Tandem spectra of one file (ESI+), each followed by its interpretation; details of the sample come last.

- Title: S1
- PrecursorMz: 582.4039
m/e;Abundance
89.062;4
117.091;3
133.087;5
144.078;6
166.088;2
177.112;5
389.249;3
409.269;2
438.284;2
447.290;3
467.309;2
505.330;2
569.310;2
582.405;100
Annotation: Fragments with one fitting formula: 89.062 C4H9O2+. Often a marker: 89.062 (polyethylene glycol unit); isomers are possible. Eluted at 10.3 min.

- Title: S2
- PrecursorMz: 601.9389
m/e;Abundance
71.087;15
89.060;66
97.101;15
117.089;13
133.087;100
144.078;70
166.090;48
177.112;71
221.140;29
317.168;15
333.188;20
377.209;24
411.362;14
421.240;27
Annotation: Fragments with one fitting formula: 97.101 C7H13+, 89.060 C4H9O2+, 71.087 C5H11+. Often a marker: 89.060 (polyethylene glycol unit); isomers are possible. Eluted at 10.3 min.

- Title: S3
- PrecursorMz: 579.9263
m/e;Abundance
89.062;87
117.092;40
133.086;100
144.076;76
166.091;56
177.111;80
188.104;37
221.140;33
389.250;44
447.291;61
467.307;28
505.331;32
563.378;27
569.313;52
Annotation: Fragments with one fitting formula: 89.062 C4H9O2+. Often a marker: 89.062 (polyethylene glycol unit); isomers are possible. Eluted at 10.3 min.

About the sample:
Sample origin: Homo sapiens
MS platform: maXis
Preparation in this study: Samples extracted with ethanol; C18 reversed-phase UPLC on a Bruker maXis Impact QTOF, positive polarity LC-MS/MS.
Material: oral cavity swab
Clinical group: healthy late preterm infant
Method: C18 RP-UPLC maXis Impact positive mode
Keywords: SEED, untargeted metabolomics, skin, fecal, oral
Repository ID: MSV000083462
